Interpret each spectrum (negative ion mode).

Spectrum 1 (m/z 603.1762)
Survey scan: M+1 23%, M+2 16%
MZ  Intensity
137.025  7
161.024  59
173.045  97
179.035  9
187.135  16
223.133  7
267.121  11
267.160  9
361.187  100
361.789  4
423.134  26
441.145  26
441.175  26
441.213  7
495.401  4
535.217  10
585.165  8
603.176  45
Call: Ion C26H35O14S-, likely [M-H]- of C26H36O14S; structure open. (p = 0.81). Elutes at 4.3 min. Collision energy 30.
Annotated peaks: 603.176 C26H35O14S- (precursor); 585.165 C26H33O13S-; 441.213 C22H33O9-; 441.145 C17H29O11S-; 423.134 C17H27O10S-; 361.187 C17H29O8-; 267.160 C15H23O4-; 267.121 C18H19S-; 223.133 C13H19O3-; 187.135 C10H19O3-; 179.035 C9H7O4-; 173.045 C7H9O5-; 161.024 C9H5O3-; 137.025 C7H5O3-

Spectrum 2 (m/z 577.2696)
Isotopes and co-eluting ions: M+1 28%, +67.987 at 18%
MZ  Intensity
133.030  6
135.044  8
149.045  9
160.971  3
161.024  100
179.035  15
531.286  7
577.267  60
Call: Candidate ion formulas, none certain: C31H40F3N2O3S- 0.35. Elutes at 4.3 min. Collision energy 30.

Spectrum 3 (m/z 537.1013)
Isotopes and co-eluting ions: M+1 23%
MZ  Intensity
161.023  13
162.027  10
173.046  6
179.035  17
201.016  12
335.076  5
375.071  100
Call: [M+Na-2H]- of C25H24O12, probably 3,4-di-O-caffeoylquinic acid, O=C(C=Cc1ccc(O)c(O)c1)OC1CC(O)(C(=O)O)CC(O)C1OC(=O)C=Cc1ccc(O)c(O)c1. Class: Organooxygen compounds. This ion alone may not settle the call. (p = 0.74). Elutes at 4.4 min. Collision energy 30.
Annotated peaks: 201.016 C9H6NaO4-; 179.035 C9H7O4- caffeate

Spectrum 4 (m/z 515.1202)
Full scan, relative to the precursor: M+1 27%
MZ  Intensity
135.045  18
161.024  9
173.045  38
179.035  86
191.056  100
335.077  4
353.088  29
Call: [M-H]- of C25H24O12, probably 3,4-di-O-caffeoylquinic acid, O=C(C=Cc1ccc(O)c(O)c1)OC1CC(O)(C(=O)O)CC(O)C1OC(=O)C=Cc1ccc(O)c(O)c1. Class: Organooxygen compounds. (p = 0.70). Elutes at 4.4 min. Collision energy 30.
Annotated peaks: 353.088 C16H17O9-; 191.056 C7H11O6- quinate; 179.035 C9H7O4- caffeate; 173.045 C7H9O5-; 161.024 C9H5O3-; 135.045 C8H7O2-
Ranked candidates for C25H24O12 [M-H]-: 3,4-di-O-caffeoylquinic acid, O=C(C=Cc1ccc(O)c(O)c1)OC1CC(O)(C(=O)O)CC(O)C1OC(=O)C=Cc1ccc(O)c(O)c1: 0.70; Isochlorogenic acid A, O=C(C=Cc1ccc(O)c(O)c1)OC1CC(O)(C(=O)O)CC(OC(=O)C=Cc2ccc(O)c(O)c2)C1O: 0.05; something else: 0.25

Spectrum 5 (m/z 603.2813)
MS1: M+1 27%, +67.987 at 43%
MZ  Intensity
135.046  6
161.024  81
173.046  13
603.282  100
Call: Ion formula probably C32H43O11-. This ion alone may not settle the call. (p = 0.86). Elutes at 4.5 min. Collision energy 30.
Annotated peaks: 603.282 C32H43O11- (precursor); 173.046 C7H9O5-; 161.024 C9H5O3-

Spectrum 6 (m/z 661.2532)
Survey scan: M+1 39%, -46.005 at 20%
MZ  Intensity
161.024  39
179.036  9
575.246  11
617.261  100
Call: Ion formula probably C33H41O14-. (p = 0.81). Elutes at 4.6 min. Collision energy 30.
Annotated peaks: 617.261 C32H41O12-; 575.246 C30H39O11-; 161.024 C9H5O3-

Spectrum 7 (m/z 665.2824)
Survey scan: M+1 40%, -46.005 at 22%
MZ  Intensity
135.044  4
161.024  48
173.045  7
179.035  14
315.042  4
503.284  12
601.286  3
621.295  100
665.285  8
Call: Ion formula C33H45O14-; adduct and structure open. Elutes at 4.6 min. Collision energy 30.

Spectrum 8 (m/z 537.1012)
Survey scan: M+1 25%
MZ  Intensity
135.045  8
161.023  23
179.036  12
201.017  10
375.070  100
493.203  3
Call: Ion formula probably C27H21O12-. (p = 0.62). Elutes at 4.6 min. Collision energy 30.
Annotated peaks: 375.070 C18H15O9-; 161.023 C9H5O3-; 135.045 C8H7O2-

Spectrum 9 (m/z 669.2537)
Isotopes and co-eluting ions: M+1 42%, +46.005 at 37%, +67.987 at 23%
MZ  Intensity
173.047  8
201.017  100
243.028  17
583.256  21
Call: Ion formula probably C33H42NaO13-. This ion alone may not settle the call. (p = 0.80). Elutes at 4.6 min. Collision energy 30.
Annotated peaks: 583.256 C32H39O10-; 243.028 C11H8NaO5-; 201.017 C9H6NaO4-

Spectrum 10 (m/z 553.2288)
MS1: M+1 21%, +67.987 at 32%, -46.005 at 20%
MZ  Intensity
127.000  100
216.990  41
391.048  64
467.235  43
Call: Ion formula probably C27H37O12-. This ion alone may not settle the call. Much of the strong signal is not assigned to this ion. Elutes at 4.6 min. Collision energy 30.

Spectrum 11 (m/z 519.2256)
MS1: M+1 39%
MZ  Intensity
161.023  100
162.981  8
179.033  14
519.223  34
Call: Ion formula probably C27H35O10-. (p = 0.73). Elutes at 4.7 min. Collision energy 30.
Annotated peaks: 519.223 C27H35O10- (precursor); 161.023 C9H5O3-

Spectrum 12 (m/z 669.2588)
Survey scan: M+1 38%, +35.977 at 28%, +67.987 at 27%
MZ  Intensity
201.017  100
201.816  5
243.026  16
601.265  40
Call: Ion formula probably C33H42NaO13-. This ion alone may not settle the call. (p = 0.54). Elutes at 4.7 min. Collision energy 30.
Annotated peaks: 243.026 C11H8NaO5-; 201.017 C9H6NaO4-

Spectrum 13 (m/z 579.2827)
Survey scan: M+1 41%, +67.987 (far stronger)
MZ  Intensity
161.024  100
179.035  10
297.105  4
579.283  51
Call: Ion formula probably C30H43O11-. (p = 0.81). Elutes at 4.7 min. Collision energy 30.
Annotated peaks: 579.283 C30H43O11- (precursor); 179.035 C9H7O4-; 161.024 C9H5O3-
Ranked candidates for C30H44O11 [M-H]-: CC(C)C1(O)CCC2(C)C(OC3OC(COC(=O)C=Cc4ccc(O)c(O)c4)C(O)C(O)C3O)CCC(C)(O)C2C1: 0.13; something else: 0.87

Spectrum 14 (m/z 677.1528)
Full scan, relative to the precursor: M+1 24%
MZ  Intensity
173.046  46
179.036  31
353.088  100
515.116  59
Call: [M-H]- of C34H30O15; best candidate, uncertain: 3,4,5-tricaffeoylquinic acid, O=C(C=Cc1ccc(O)c(O)c1)OC1CC(O)(C(=O)O)CC(OC(=O)C=Cc2ccc(O)c(O)c2)C1OC(=O)C=Cc1ccc(O)c(O)c1. Class: Organooxygen compounds. (p = 0.50). Elutes at 4.7 min. Collision energy 30.
Annotated peaks: 515.116 C25H23O12-; 353.088 C16H17O9-; 173.046 C7H9O5-
Ranked candidates for C34H30O15 [M-H]-: 3,4,5-tricaffeoylquinic acid, O=C(C=Cc1ccc(O)c(O)c1)OC1CC(O)(C(=O)O)CC(OC(=O)C=Cc2ccc(O)c(O)c2)C1OC(=O)C=Cc1ccc(O)c(O)c1: 0.50; 1,3,5-Tricaffeoylquinic acid, O=C(C=Cc1ccc(O)c(O)c1)OC1CC(OC(=O)C=Cc2ccc(O)c(O)c2)(C(=O)O)CC(OC(=O)C=Cc2ccc(O)c(O)c2)C1O: 0.09; O=C(C=Cc1ccc(O)c(O)c1)OC1CCC(O)(C(=O)O)C(OC(=O)C=Cc2ccc(O)c(O)c2)C1OC(=O)C=Cc1ccc(O)c(O)c1: 0.07; O=C(C=Cc1ccc(O)c(O)c1)Oc1ccc(C=CC(=O)OC2CC(O)(C(=O)O)CC(O)C2OC(=O)C=Cc2ccc(O)c(O)c2)cc1O (in silico): 0.04; something else: 0.30

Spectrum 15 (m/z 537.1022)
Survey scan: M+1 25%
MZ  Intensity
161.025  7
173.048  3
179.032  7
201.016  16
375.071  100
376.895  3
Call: [M+Na-2H]- of C25H24O12, probably 3,4-di-O-caffeoylquinic acid, O=C(C=Cc1ccc(O)c(O)c1)OC1CC(O)(C(=O)O)CC(O)C1OC(=O)C=Cc1ccc(O)c(O)c1. Class: Organooxygen compounds. This ion alone may not settle the call. (p = 0.74). Elutes at 4.8 min. Collision energy 30.
Annotated peaks: 201.016 C9H6NaO4-; 179.032 C7H8NaO4-; 161.025 C9H5O3-

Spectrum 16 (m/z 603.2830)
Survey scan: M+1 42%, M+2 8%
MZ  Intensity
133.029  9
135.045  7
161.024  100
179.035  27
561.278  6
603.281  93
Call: Ion formula probably C32H43O11-. (p = 0.68). Elutes at 4.9 min. Collision energy 30.
Annotated peaks: 603.281 C32H43O11- (precursor); 179.035 C9H7O4-; 161.024 C9H5O3-; 135.045 C8H7O2-; 133.029 C8H5O2-

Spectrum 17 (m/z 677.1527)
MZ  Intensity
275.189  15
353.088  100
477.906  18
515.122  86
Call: [M-H]- of C34H30O15; probably 3,4,5-tricaffeoylquinic acid, O=C(C=Cc1ccc(O)c(O)c1)OC1CC(O)(C(=O)O)CC(OC(=O)C=Cc2ccc(O)c(O)c2)C1OC(=O)C=Cc1ccc(O)c(O)c1 or a near isomer. (p = 0.82). Elutes at 4.9 min. Collision energy 30.
Annotated peaks: 515.122 C25H23O12-; 353.088 C16H17O9-
Ranked candidates for C34H30O15 [M-H]-: 3,4,5-tricaffeoylquinic acid, O=C(C=Cc1ccc(O)c(O)c1)OC1CC(O)(C(=O)O)CC(OC(=O)C=Cc2ccc(O)c(O)c2)C1OC(=O)C=Cc1ccc(O)c(O)c1: 0.34; 1,3,5-Tricaffeoylquinic acid, O=C(C=Cc1ccc(O)c(O)c1)OC1CC(OC(=O)C=Cc2ccc(O)c(O)c2)(C(=O)O)CC(OC(=O)C=Cc2ccc(O)c(O)c2)C1O: 0.18; O=C(C=Cc1ccc(O)c(O)c1)OC1CC(OC(=O)C=Cc2ccc(O)c(O)c2)(C(=O)O)CC(O)C1OC(=O)C=Cc1ccc(O)c(O)c1: 0.05; O=C(C=Cc1ccc(O)c(O)c1)OC1CCC(O)(C(=O)O)C(OC(=O)C=Cc2ccc(O)c(O)c2)C1OC(=O)C=Cc1ccc(O)c(O)c1: 0.05; something else: 0.38

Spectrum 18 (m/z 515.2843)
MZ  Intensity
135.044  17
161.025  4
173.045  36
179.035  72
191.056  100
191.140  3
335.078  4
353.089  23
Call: Candidate ion formulas, none certain: C26H43O10- 0.15. The spectrum may be mixed. Elutes at 4.9 min. Collision energy 30.

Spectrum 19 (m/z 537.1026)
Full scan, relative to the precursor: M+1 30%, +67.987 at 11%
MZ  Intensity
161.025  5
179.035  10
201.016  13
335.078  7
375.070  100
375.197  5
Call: [M+Na-2H]- of C25H24O12, probably 3,4-di-O-caffeoylquinic acid, O=C(C=Cc1ccc(O)c(O)c1)OC1CC(O)(C(=O)O)CC(O)C1OC(=O)C=Cc1ccc(O)c(O)c1. Class: Organooxygen compounds. This ion alone may not settle the call. (p = 0.74). Elutes at 4.9 min. Collision energy 30.
Annotated peaks: 335.078 C16H15O8-; 201.016 C9H6NaO4-; 179.035 C9H7O4- caffeate; 161.025 C9H5O3-

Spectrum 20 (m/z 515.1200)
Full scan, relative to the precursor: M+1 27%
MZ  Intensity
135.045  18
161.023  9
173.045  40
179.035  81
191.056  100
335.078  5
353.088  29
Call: [M-H]- of C25H24O12, probably 3,4-di-O-caffeoylquinic acid, O=C(C=Cc1ccc(O)c(O)c1)OC1CC(O)(C(=O)O)CC(O)C1OC(=O)C=Cc1ccc(O)c(O)c1. Class: Organooxygen compounds. (p = 0.70). Elutes at 5.0 min. Collision energy 30.
Annotated peaks: 353.088 C16H17O9-; 335.078 C16H15O8-; 191.056 C7H11O6- quinate; 179.035 C9H7O4- caffeate; 173.045 C7H9O5-; 161.023 C9H5O3-; 135.045 C8H7O2-
Ranked candidates for C25H24O12 [M-H]-: 3,4-di-O-caffeoylquinic acid, O=C(C=Cc1ccc(O)c(O)c1)OC1CC(O)(C(=O)O)CC(O)C1OC(=O)C=Cc1ccc(O)c(O)c1: 0.70; Isochlorogenic acid A, O=C(C=Cc1ccc(O)c(O)c1)OC1CC(O)(C(=O)O)CC(OC(=O)C=Cc2ccc(O)c(O)c2)C1O: 0.05; something else: 0.25

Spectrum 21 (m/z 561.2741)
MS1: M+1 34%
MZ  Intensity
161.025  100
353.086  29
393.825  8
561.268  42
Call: Ion C30H41O10-, likely [M-H]- of C30H42O10; structure open. This scan alone may not settle the call. (p = 0.86). Elutes at 5.0 min. Collision energy 30.
Annotated peaks: 561.268 C30H41O10- (precursor); 353.086 C16H17O9-; 161.025 C9H5O3-

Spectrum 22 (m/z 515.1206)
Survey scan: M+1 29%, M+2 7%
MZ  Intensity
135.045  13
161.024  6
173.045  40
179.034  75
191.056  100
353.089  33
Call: [M-H]- of C25H24O12, probably 3,4-di-O-caffeoylquinic acid, O=C(C=Cc1ccc(O)c(O)c1)OC1CC(O)(C(=O)O)CC(O)C1OC(=O)C=Cc1ccc(O)c(O)c1. Class: Organooxygen compounds. (p = 0.70). Elutes at 5.1 min. Collision energy 30.
Annotated peaks: 353.089 C16H17O9-; 191.056 C7H11O6- quinate; 179.034 C9H7O4- caffeate; 173.045 C7H9O5-; 161.024 C9H5O3-; 135.045 C8H7O2-
Ranked candidates for C25H24O12 [M-H]-: 3,4-di-O-caffeoylquinic acid, O=C(C=Cc1ccc(O)c(O)c1)OC1CC(O)(C(=O)O)CC(O)C1OC(=O)C=Cc1ccc(O)c(O)c1: 0.70; Isochlorogenic acid A, O=C(C=Cc1ccc(O)c(O)c1)OC1CC(O)(C(=O)O)CC(OC(=O)C=Cc2ccc(O)c(O)c2)C1O: 0.05; something else: 0.25

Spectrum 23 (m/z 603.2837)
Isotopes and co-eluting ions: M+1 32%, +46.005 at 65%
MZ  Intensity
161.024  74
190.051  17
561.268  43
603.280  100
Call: Ion formula probably C32H43O11-. This ion alone may not settle the call. (p = 0.76). Elutes at 5.1 min. Collision energy 30.
Annotated peaks: 603.280 C32H43O11- (precursor); 561.268 C30H41O10-; 161.024 C9H5O3-

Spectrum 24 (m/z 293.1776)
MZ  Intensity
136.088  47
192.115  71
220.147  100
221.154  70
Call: Ion C17H25O4-, likely [M-H]- of C17H26O4; structure open. This scan alone may not settle the call. (p = 0.71). Elutes at 5.1 min. Collision energy 30.
Annotated peaks: 221.154 C14H21O2-; 220.147 C14H20O2-•; 192.115 C12H16O2-•; 136.088 C9H12O-•

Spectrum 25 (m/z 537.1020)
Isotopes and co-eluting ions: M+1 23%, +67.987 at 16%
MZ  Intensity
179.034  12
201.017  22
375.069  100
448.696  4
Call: [M+Na-2H]- of C25H24O12, probably 3,4-di-O-caffeoylquinic acid, O=C(C=Cc1ccc(O)c(O)c1)OC1CC(O)(C(=O)O)CC(O)C1OC(=O)C=Cc1ccc(O)c(O)c1. Class: Organooxygen compounds. This ion alone may not settle the call. (p = 0.74). Elutes at 5.1 min. Collision energy 30.
Annotated peaks: 201.017 C9H6NaO4-; 179.034 C9H7O4- caffeate

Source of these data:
Source: Ipomoea batatas
Mass spectrometer: Shimadzu LCMS-9030
Method: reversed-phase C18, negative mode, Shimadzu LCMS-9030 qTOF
Material: leaves
Extract: 80% methanol
Strain: Jane
This injection: number: 1
Project: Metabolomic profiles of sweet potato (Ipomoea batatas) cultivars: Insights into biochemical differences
